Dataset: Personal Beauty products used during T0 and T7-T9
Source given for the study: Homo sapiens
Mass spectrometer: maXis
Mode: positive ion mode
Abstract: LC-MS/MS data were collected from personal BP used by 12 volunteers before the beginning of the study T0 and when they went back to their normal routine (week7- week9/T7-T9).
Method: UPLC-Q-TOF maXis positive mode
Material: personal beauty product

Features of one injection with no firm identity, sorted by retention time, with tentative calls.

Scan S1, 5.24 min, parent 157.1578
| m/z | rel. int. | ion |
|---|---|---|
| 83.085 | 100 | C6H11+ |
| 84.088 | 38 |  |
| 85.880 | 7 |  |
| 96.982 | 4 |  |
| 97.100 | 52 | C7H13+ |
| 98.103 | 20 |  |
| 101.095 | 12 | C6H13O+ |
| 101.115 | 23 |  |
| 111.119 | 19 |  |
| 113.133 | 15 | C8H17+ |
| 157.158 | 66 | precursor |
Assignment: Tentatively Menthol(-), CC1CCC(C(C)C)C(O)C1 or a related isomer (C10H20O, [M+H]+).
Structure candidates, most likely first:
  Menthol(-), CC1CCC(C(C)C)C(O)C1 as [M+H]+, p=48%
  2,7-dimethyloctane-2,7-diol, CC(C)(O)CCCCC(C)(C)O as [M+H-H2O]+, p=4%
  Carvomenthol, CC(C)C1CCC(C)C(O)C1 as [M+H]+, p=3%
  other, p=45%

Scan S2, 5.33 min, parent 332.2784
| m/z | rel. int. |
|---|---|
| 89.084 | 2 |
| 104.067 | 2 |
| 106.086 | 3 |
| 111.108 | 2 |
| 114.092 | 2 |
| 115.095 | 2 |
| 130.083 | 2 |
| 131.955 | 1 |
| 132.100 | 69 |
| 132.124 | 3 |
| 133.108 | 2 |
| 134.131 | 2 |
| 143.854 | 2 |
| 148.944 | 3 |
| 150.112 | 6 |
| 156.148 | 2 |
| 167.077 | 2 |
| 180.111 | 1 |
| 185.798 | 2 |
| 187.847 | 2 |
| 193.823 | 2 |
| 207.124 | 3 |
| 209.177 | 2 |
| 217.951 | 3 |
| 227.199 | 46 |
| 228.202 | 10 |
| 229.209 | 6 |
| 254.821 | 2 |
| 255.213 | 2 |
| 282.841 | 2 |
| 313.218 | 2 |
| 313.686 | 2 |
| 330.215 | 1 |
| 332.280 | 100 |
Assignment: Best ion formula, uncertain: C18H38NO4+.

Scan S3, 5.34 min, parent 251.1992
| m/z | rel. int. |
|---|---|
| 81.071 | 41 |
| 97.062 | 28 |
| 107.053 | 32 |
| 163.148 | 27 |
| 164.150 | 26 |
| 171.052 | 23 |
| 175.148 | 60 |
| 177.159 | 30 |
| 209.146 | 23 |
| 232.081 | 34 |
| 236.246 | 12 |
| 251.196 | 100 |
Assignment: By mass alone: 163.148 C12H19+. No formula scored well. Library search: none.

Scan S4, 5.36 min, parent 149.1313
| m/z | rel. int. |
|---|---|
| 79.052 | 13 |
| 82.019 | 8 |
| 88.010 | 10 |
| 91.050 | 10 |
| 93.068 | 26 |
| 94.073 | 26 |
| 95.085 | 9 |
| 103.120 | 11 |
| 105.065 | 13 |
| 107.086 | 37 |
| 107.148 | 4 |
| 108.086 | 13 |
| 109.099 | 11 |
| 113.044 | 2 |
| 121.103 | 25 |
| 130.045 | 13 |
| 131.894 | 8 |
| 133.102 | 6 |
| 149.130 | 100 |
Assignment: Mass differences fit C4H8 to 93.068. By mass alone: 107.086 C8H11+. No formula scored well. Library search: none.

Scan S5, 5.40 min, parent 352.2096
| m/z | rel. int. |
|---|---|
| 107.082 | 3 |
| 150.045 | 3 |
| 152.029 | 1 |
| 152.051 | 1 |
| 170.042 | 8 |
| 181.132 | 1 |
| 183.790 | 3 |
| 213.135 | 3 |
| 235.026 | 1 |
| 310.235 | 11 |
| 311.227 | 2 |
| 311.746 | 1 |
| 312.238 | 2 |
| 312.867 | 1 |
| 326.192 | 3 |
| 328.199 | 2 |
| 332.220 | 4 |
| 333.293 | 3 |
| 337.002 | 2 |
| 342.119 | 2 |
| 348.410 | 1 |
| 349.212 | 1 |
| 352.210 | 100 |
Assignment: Ion formula C17H31NNaO5+; adduct and structure open. Another ion of the same compound would help confirm this.

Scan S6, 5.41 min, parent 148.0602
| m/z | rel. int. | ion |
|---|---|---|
| 84.043 | 18 | C4H6NO+ |
| 102.055 | 30 | C4H8NO2+ |
| 103.056 | 18 |  |
| 114.882 | 16 |  |
| 130.048 | 72 | C5H8NO3+ |
| 131.053 | 11 |  |
| 148.060 | 100 | precursor |
Assignment: Tentatively glutamic acid, NC(CCC(=O)O)C(=O)O (C5H9NO4, [M+H]+).
Structure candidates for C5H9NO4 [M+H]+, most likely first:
  glutamic acid, NC(CCC(=O)O)C(=O)O, p=65%
  other, p=35%

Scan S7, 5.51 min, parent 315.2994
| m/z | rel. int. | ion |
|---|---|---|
| 88.079 | 5 |  |
| 99.118 | 5 | C7H15+ |
| 105.047 | 2 |  |
| 106.082 | 6 |  |
| 118.062 | 4 |  |
| 135.112 | 6 | C5H15N2O2+ |
| 149.059 | 11 |  |
| 149.078 | 5 |  |
| 212.022 | 3 |  |
| 212.199 | 6 |  |
| 222.280 | 4 |  |
| 241.760 | 4 |  |
| 253.221 | 3 |  |
| 253.956 | 6 |  |
| 254.247 | 100 | C16H32NO+ |
| 254.285 | 5 | C17H36N+ |
| 255.251 | 15 |  |
| 256.252 | 7 |  |
| 259.104 | 3 |  |
| 268.774 | 3 |  |
| 293.208 | 6 |  |
| 298.272 | 5 | C18H36NO2+ |
| 298.309 | 6 |  |
| 299.282 | 4 |  |
| 301.680 | 7 |  |
| 312.086 | 5 |  |
| 315.299 | 73 | precursor |
Assignment: Best ion formula, uncertain: C18H39N2O2+.
Structure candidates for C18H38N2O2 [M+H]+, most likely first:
  N-[2-(2-hydroxyethylamino)ethyl]tetradecanamide, CCCCCCCCCCCCCC(=O)NCCNCCO, p=14%
  N,N-dimethyl-2-(tetradecanoylamino)ethanamine oxide, CCCCCCCCCCCCCC(=O)NCC[N+](C)(C)[O-], p=8%
  N-[2-(2-aminoethoxy)ethyl]tetradecanamide, CCCCCCCCCCCCCC(=O)NCCOCCN, p=5%
  N,N-dimethyl-3-(tridecanoylamino)propan-1-amine oxide, CCCCCCCCCCCCC(=O)NCCC[N+](C)(C)[O-], p=4%
  other, p=69%

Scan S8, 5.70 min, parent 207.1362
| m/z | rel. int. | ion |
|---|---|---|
| 111.077 | 12 | C5H12NaO+ |
| 123.080 | 7 | C8H11O+ |
| 135.082 | 11 |  |
| 142.079 | 15 |  |
| 147.075 | 14 |  |
| 159.085 | 15 |  |
| 160.082 | 15 |  |
| 165.090 | 18 | C8H14NaO2+ |
| 165.125 | 15 | C9H18NaO+ |
| 167.108 | 19 |  |
| 173.094 | 14 |  |
| 189.126 | 46 | C11H18NaO+ |
| 189.770 | 4 |  |
| 189.797 | 6 |  |
| 190.129 | 13 |  |
| 207.137 | 100 | precursor |
Assignment: A weak lead: FA 11:1, C11H20O2, [M+Na]+.

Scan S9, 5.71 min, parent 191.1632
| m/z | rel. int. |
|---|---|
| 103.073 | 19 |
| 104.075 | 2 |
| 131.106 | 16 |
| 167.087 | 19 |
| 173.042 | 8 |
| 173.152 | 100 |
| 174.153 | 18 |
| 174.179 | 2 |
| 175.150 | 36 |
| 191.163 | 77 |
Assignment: Best ion formula, uncertain: C10H23O3+. Another ion of the same compound would help confirm this.

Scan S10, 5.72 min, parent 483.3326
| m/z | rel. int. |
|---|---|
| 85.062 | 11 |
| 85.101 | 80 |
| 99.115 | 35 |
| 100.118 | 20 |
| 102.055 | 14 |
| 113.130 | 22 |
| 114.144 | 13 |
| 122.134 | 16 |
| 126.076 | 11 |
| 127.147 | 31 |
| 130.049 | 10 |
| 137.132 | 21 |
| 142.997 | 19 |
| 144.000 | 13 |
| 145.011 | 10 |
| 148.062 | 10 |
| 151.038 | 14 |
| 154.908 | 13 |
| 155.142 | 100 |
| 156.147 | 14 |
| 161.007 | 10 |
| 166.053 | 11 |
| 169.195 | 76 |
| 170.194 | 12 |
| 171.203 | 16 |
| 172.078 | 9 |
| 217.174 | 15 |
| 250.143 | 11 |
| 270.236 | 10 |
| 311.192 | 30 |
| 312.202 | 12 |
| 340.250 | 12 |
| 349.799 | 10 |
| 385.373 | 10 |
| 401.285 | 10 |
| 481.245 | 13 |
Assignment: By mass alone: 169.195 C12H25+, 142.997 C5H3O5+, 127.147 C9H19+, 102.055 C4H8NO2+, 85.101 C6H13+. No formula scored well. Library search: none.

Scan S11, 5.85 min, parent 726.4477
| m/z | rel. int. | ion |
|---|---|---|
| 89.060 | 3 |  |
| 107.069 | 69 | C4H11O3+ |
| 108.074 | 3 |  |
| 187.025 | 15 |  |
| 188.030 | 3 |  |
| 275.022 | 2 |  |
| 275.257 | 100 | C16H35O3+ |
| 276.260 | 11 |  |
| 277.269 | 3 |  |
| 292.284 | 76 |  |
| 293.289 | 13 |  |
| 297.239 | 21 |  |
| 298.248 | 3 |  |
| 355.214 | 45 |  |
| 356.215 | 12 |  |
| 357.216 | 5 |  |
| 372.241 | 31 |  |
| 373.242 | 9 |  |
| 374.238 | 3 |  |
| 377.198 | 9 |  |
Assignment: Tentatively 2-(2-dodecoxyethoxy)ethyl hydrogen sulfate, CCCCCCCCCCCCOCCOCCOS(=O)(=O)O or a related isomer (C16H34O6S, [2M+NH4]+). Another ion of the same compound would help confirm this.

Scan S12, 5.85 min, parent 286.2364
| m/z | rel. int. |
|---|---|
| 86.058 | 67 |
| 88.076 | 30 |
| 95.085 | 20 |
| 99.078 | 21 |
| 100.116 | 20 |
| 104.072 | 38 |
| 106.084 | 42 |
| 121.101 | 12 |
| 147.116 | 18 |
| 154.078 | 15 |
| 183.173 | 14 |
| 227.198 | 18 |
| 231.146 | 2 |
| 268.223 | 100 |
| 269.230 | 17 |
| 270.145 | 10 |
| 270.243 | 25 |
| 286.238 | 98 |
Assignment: Best ion formula, uncertain: C16H32NO3+.

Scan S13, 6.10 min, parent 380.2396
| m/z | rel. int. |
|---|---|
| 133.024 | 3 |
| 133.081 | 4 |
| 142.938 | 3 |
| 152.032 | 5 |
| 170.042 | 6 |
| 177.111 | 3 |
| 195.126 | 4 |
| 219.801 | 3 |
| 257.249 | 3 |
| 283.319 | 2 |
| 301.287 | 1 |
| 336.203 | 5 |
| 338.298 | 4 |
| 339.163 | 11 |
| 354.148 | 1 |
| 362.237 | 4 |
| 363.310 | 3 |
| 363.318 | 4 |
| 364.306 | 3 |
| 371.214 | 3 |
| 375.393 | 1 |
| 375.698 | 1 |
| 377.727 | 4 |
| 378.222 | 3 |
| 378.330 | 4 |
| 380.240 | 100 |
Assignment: Ion formula C19H35NNaO5+; adduct and structure open. Another ion of the same compound would help confirm this.

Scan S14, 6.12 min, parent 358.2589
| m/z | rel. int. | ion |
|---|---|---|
| 77.898 | 5 |  |
| 81.067 | 3 |  |
| 84.042 | 12 |  |
| 85.025 | 3 |  |
| 86.937 | 4 |  |
| 97.094 | 4 |  |
| 99.110 | 4 |  |
| 102.054 | 20 | C4H8NO2+ |
| 109.100 | 5 | C8H13+ |
| 111.115 | 4 |  |
| 130.049 | 88 | C5H8NO3+ |
| 130.070 | 5 |  |
| 131.052 | 7 |  |
| 141.166 | 4 |  |
| 148.060 | 100 | C5H10NO4+ |
| 149.063 | 10 |  |
| 158.084 | 3 |  |
| 211.206 | 10 | C14H27O+ |
| 212.213 | 9 |  |
| 255.231 | 3 |  |
| 298.278 | 4 |  |
| 298.310 | 3 |  |
| 299.276 | 4 |  |
| 304.191 | 3 |  |
| 312.252 | 3 |  |
| 330.233 | 3 |  |
| 335.256 | 3 |  |
| 335.764 | 9 |  |
| 336.765 | 3 |  |
| 339.148 | 3 |  |
| 340.242 | 8 |  |
| 341.257 | 5 |  |
| 344.759 | 8 |  |
| 354.231 | 4 |  |
| 356.224 | 3 |  |
| 358.259 | 55 | precursor |
Assignment: Likely 2-(tetradecanoylamino)pentanedioic acid, CCCCCCCCCCCCCC(=O)NC(CCC(=O)O)C(=O)O or a close isomer (C19H35NO5, [M+H]+). Class: Carboxylic acids and derivatives.
Structure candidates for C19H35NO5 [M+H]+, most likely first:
  2-(tetradecanoylamino)pentanedioic acid, CCCCCCCCCCCCCC(=O)NC(CCC(=O)O)C(=O)O, p=79%
  other, p=21%

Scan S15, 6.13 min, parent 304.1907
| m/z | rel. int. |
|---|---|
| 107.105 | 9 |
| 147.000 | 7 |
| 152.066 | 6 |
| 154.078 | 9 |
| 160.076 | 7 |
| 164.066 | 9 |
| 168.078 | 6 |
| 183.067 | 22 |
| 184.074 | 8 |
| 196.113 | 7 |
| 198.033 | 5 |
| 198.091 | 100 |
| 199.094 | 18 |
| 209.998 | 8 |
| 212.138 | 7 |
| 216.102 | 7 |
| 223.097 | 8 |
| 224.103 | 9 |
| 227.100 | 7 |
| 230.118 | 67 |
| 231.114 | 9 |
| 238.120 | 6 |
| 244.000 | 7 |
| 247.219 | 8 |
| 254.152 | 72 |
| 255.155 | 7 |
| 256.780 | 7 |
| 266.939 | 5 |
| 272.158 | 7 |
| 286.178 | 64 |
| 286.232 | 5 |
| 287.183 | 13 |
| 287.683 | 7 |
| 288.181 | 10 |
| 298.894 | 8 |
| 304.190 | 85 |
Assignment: Mass differences fit H2O to 286.178. Ranked ion formulas (unconfirmed): C18H26NO3+, score 0.87. Top candidate: [M+H]+ of C18H25NO3. Under C18H26NO3+: main product ions: 286.178 C18H24NO2+, 254.152 C17H20NO+, 230.118 C14H16NO2+, 216.102 C13H14NO2+, 160.076 C10H10NO+. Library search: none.

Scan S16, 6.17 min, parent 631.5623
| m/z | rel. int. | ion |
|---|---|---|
| 106.086 | 24 | C4H12NO2+ |
| 107.092 | 12 |  |
| 232.749 | 3 |  |
| 255.233 | 25 | C16H31O2+ |
| 256.242 | 5 |  |
| 298.279 | 10 |  |
| 316.284 | 100 | C18H38NO3+ |
| 316.393 | 4 |  |
| 317.101 | 11 |  |
| 317.172 | 9 |  |
| 317.289 | 31 |  |
| 317.668 | 4 |  |
| 317.933 | 3 |  |
| 318.291 | 17 |  |
| 319.182 | 7 |  |
| 319.296 | 8 |  |
| 319.360 | 4 |  |
| 339.156 | 15 |  |
| 369.134 | 6 |  |
| 401.194 | 8 |  |
| 415.248 | 13 |  |
| 429.313 | 19 |  |
| 430.315 | 11 |  |
| 541.206 | 2 |  |
| 553.242 | 10 |  |
Assignment: Best ion formula, uncertain: C36H75N2O6+. Another ion of the same compound would help confirm this.
